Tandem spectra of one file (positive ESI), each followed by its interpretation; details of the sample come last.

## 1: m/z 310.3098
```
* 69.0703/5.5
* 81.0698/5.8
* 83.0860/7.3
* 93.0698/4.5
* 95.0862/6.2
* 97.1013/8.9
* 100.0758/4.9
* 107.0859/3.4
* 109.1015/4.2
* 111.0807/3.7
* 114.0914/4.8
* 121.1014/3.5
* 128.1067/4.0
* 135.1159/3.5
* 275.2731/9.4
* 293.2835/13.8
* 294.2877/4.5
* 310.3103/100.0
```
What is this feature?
Likely formula C20H39NO ([M+H]+, ion C20H40NO+). Estimated probability 0.81. Retention time: 932 s.
Peak formulas, by exact mass: m/z 69.0703 C5H9+ | m/z 81.0698 C6H9+ | m/z 83.0860 C6H11+ | m/z 93.0698 C7H9+ | m/z 95.0862 C7H11+ | m/z 97.1013 C7H13+ | m/z 100.0758 C5H10NO+ | m/z 107.0859 C8H11+ | m/z 109.1015 C8H13+ | m/z 111.0807 C7H11O+ | m/z 114.0914 C6H12NO+ | m/z 121.1014 C9H13+ | m/z 128.1067 C7H14NO+ | m/z 135.1159 C10H15+ | m/z 275.2731 C20H35+ loss of H2O + NH3 | m/z 293.2835 C20H37O+ loss of NH3 | m/z 310.3103 C20H40NO+ precursor

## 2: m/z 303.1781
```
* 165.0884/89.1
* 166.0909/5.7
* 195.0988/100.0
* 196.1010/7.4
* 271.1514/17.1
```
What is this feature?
Composition C11H23N6O4+; not identified further. Estimated probability 0.90. Retention time: 299 s.
Peak formulas, by exact mass: m/z 165.0884 C6H9N6+ | m/z 271.1514 C10H19N6O3+ loss of CH4O

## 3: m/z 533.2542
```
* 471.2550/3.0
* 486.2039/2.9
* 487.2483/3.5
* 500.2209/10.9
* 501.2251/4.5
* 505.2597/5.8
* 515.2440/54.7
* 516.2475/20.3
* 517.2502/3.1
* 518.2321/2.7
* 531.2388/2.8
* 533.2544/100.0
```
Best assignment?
Likely formula C33H32N4O3 ([M+H]+, ion C33H33N4O3+). Likely class: Tetrapyrroles and derivatives. This scan alone may not settle the call. Estimated probability 0.70. Retention time: 920 s.
Peak formulas, by exact mass: m/z 471.2550 C32H31N4+ loss of CH2O3 | m/z 487.2483 C32H31N4O+ loss of CH2O2 | m/z 500.2209 C32H28N4O2+• | m/z 505.2597 C32H33N4O2+ loss of CO | m/z 515.2440 C33H31N4O2+ loss of H2O | m/z 533.2544 C33H33N4O3+ precursor

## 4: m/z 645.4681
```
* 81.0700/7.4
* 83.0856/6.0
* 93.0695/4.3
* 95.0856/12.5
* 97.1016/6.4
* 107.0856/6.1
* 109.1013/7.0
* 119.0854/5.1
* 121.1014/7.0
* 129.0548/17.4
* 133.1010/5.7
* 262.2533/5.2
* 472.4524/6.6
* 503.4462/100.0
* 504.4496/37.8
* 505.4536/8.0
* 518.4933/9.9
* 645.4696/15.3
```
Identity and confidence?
Ion formula probably C37H66NaO7+. Estimated probability 0.52. Retention time: 1004 s.
Peak formulas, by exact mass: m/z 81.0700 C6H9+ | m/z 83.0856 C6H11+ | m/z 93.0695 C7H9+ | m/z 95.0856 C7H11+ | m/z 97.1016 C7H13+ | m/z 107.0856 C8H11+ | m/z 109.1013 C8H13+ | m/z 119.0854 C9H11+ | m/z 121.1014 C9H13+ | m/z 129.0548 C6H9O3+ | m/z 133.1010 C10H13+ | m/z 503.4462 C33H59O3+ | m/z 645.4696 C37H66NaO7+ precursor

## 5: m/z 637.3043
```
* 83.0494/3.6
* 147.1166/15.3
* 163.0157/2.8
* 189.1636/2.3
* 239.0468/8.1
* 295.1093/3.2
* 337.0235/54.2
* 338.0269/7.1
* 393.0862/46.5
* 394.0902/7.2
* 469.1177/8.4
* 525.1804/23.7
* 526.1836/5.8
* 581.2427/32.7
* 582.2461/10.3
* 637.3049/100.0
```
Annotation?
Ion formula probably C33H51O8P2+. Estimated probability 0.58. Retention time: 899 s.
Chance of each structure for C33H50O8P2 [M+H]+: 47% CC(C)(C)c1ccc(OP2(=O)OCC3(CO2)COP(=O)(Oc2ccc(C(C)(C)C)cc2C(C)(C)C)OC3)c(C(C)(C)C)c1 | 53% something else
Peak formulas, by exact mass: m/z 83.0494 C5H7O+ | m/z 147.1166 C11H15+ | m/z 163.0157 C5H8O4P+ | m/z 189.1636 C14H21+ | m/z 239.0468 C11H12O4P+ | m/z 295.1093 C15H20O4P+ | m/z 337.0235 C11H15O8P2+ | m/z 393.0862 C15H23O8P2+ | m/z 469.1177 C21H27O8P2+ | m/z 525.1804 C25H35O8P2+ | m/z 581.2427 C29H43O8P2+ loss of C4H8 | m/z 637.3049 C33H51O8P2+ precursor

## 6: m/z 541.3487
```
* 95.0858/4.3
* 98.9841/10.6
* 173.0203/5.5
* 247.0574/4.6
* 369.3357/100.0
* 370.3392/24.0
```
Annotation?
Likely the lipid LPG 20:0 (C26H53O9P, [M+H]+). Estimated probability 0.78. Retention time: 726 s.
Peak formulas, by exact mass: m/z 95.0858 C7H11+ | m/z 98.9841 H4O4P+ | m/z 173.0203 C3H10O6P+ | m/z 247.0574 C6H16O8P+ | m/z 369.3357 C23H45O3+

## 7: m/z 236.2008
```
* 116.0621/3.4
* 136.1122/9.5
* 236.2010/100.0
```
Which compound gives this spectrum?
Likely formula C15H25NO ([M+H]+, ion C15H26NO+). Likely class: Pyridines and derivatives. This scan alone may not settle the call. Estimated probability 0.89. Retention time: 379 s.
Chance of each structure for C15H25NO [M+H]+: 22% 10-pyridin-3-yldecan-1-ol, OCCCCCCCCCCc1cccnc1 | 3% 10-pyridin-2-yldecan-1-ol, OCCCCCCCCCCc1ccccn1 | 75% something else
Peak formulas, by exact mass: m/z 116.0621 C9H8+• | m/z 136.1122 C9H14N+ | m/z 236.2010 C15H26NO+ precursor

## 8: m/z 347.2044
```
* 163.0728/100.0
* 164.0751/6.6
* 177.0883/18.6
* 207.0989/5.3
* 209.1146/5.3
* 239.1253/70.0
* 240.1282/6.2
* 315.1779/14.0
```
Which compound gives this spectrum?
Tentatively COCNc1nc(N(COC)COC)nc(N(COC)COC)n1 (C13H26N6O5, [M+H]+). Likely class: Triazines. Estimated probability 0.69. Retention time: 352 s.
Chance of each structure for C13H26N6O5 [M+H]+: 69% COCNc1nc(N(COC)COC)nc(N(COC)COC)n1 | 31% something else
Peak formulas, by exact mass: m/z 163.0728 C6H7N6+ | m/z 177.0883 C7H9N6+ | m/z 239.1253 C11H17N3O3+• | m/z 315.1779 C12H23N6O4+ loss of CH4O

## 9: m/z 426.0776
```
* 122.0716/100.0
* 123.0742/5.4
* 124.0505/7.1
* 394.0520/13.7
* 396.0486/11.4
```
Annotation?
Mass differences fit CH4O to 394.0520. Low-mass fragments fit 124.0505 C5H6N3O+. Ranked ion formulas (unconfirmed): C16H16N3O11+ (score 0.28, explains 74%). Retention time: 326 s.

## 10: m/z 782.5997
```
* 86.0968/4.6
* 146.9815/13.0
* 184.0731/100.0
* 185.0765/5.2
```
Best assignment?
Ion formula probably C45H85NO7P+. Estimated probability 0.85. Retention time: 1016 s.
Peak formulas, by exact mass: m/z 86.0968 C5H12N+ | m/z 184.0731 C5H15NO4P+

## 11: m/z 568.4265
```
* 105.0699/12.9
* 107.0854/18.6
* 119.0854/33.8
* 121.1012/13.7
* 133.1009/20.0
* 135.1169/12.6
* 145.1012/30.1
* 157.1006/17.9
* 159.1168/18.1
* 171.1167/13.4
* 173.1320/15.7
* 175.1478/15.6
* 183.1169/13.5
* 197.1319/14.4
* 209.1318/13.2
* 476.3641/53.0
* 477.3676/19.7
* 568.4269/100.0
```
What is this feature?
Low-mass fragments fit 173.1320 C13H17+, 171.1167 C13H15+, 159.1168 C12H15+, 157.1006 C12H13+, 145.1012 C11H13+, 135.1169 C10H15+, 133.1009 C10H13+, 121.1012 C9H13+, 119.0854 C9H11+, 107.0854 C8H11+, 105.0699 C8H9+. Retention time: 1002 s.

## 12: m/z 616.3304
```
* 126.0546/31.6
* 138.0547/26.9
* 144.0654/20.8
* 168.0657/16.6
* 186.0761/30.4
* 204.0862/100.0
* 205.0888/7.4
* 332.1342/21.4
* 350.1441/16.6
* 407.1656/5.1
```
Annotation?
Low-mass fragments fit 168.0657 C8H10NO3+, 144.0654 C6H10NO3+. Ranked ion formulas (unconfirmed): C30H50NO12+ (score 0.28, explains 95%). Retention time: 512 s.

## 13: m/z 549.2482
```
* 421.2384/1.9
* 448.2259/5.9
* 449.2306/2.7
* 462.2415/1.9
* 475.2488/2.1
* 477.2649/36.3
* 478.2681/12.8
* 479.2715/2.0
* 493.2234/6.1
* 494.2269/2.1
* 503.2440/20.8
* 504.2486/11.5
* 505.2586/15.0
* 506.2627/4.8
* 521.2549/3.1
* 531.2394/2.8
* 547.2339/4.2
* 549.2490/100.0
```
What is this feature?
Ion formula probably C33H33N4O4+. Likely class: Tetrapyrroles and derivatives. Estimated probability 0.81. Retention time: 929 s.
Peak formulas, by exact mass: m/z 448.2259 C31H30NO2+ | m/z 462.2415 C32H32NO2+ loss of CHN3O2 | m/z 475.2488 C31H31N4O+ loss of C2H2O3 | m/z 477.2649 C31H33N4O+ loss of C2O3 | m/z 493.2234 C30H29N4O3+ loss of C3H4O | m/z 503.2440 C32H31N4O2+ loss of CH2O2 | m/z 505.2586 C32H33N4O2+ loss of CO2 | m/z 521.2549 C32H33N4O3+ loss of CO | m/z 531.2394 C33H31N4O3+ loss of H2O | m/z 549.2490 C33H33N4O4+ precursor

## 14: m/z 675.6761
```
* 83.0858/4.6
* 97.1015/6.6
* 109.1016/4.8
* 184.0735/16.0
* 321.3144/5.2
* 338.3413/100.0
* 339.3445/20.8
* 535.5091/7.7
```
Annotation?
Composition C44H87N2O2+; not identified further. This scan alone may not settle the call. Estimated probability 0.94. Retention time: 1014 s.
Peak formulas, by exact mass: m/z 83.0858 C6H11+ | m/z 97.1015 C7H13+ | m/z 109.1016 C8H13+ | m/z 321.3144 C22H41O+ | m/z 338.3413 C22H44NO+

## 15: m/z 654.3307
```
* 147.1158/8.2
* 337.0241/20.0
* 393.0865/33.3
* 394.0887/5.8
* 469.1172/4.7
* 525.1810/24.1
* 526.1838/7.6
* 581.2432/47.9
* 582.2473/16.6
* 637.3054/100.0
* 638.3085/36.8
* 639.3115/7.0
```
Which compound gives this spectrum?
Ion formula probably C33H54NO8P2+. This spectrum alone may not be enough to confirm it. Estimated probability 0.68. Retention time: 900 s.
Chance of each structure for C33H50O8P2 [M+NH4]+: 34% CC(C)(C)c1ccc(OP2(=O)OCC3(CO2)COP(=O)(Oc2ccc(C(C)(C)C)cc2C(C)(C)C)OC3)c(C(C)(C)C)c1 | 66% something else
Peak formulas, by exact mass: m/z 147.1158 C11H15+ | m/z 337.0241 C11H15O8P2+ | m/z 393.0865 C15H23O8P2+ | m/z 469.1172 C21H27O8P2+ | m/z 525.1810 C25H35O8P2+ | m/z 581.2432 C29H43O8P2+ loss of C4H11N | m/z 637.3054 C33H51O8P2+ loss of NH3

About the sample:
Organism or sample type: Ianthella (sponge)
Extract: dichloromethane-methanol (1:1)
Setting: Guam
Material: frozen sponge tissue
Method: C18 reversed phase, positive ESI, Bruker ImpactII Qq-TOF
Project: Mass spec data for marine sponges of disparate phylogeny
